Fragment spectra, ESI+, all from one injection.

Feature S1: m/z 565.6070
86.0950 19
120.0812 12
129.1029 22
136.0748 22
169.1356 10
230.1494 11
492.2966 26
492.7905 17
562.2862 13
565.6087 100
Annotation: By mass alone: 129.1029 C6H13N2O+, 120.0812 C8H10N+. Retention time: 2.9 min.

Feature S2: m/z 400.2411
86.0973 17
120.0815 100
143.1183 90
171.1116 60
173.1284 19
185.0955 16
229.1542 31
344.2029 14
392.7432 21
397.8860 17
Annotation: By mass alone: 143.1183 C7H15N2O+, 120.0815 C8H10N+. Retention time: 3.0 min.

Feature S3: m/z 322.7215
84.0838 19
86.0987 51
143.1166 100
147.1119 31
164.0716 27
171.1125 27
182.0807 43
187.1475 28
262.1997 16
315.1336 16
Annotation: Unassigned. Retention time: 2.9 min.

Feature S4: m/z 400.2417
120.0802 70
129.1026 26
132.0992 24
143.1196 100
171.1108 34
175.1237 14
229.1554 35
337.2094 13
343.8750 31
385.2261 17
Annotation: By mass alone: 129.1026 C6H13N2O+, 120.0802 C8H10N+. Retention time: 3.0 min.

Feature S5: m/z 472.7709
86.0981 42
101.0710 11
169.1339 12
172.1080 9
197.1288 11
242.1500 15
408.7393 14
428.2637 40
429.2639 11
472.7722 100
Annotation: By mass alone: 169.1339 C9H17N2O+, 101.0710 C4H9N2O+. Retention time: 3.0 min.

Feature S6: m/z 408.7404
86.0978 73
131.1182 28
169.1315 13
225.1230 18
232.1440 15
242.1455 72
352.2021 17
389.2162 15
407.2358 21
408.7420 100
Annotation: By mass alone: 131.1182 C6H15N2O+. Retention time: 2.9 min.

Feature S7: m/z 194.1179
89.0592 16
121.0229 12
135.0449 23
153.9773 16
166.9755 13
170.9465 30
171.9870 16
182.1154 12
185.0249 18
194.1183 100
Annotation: Mass differences fit C3H9N to 135.0449. Ion formula probably C11H16NO2+. A better scan would help confirm this. Retention time: 2.9 min.

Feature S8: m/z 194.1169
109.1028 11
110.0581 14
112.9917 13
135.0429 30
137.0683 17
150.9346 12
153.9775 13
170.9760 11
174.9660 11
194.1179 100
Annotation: Mass differences fit C3H9N to 135.0429. Ion formula probably C11H16NO2+. A better scan would help confirm this. Retention time: 3.0 min.

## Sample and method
Source: Mus musculus
Acquired on: maXis
Preparation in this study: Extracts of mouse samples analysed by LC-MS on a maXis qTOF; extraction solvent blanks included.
Model: MUP-uPA
Genotype: wild type
Study: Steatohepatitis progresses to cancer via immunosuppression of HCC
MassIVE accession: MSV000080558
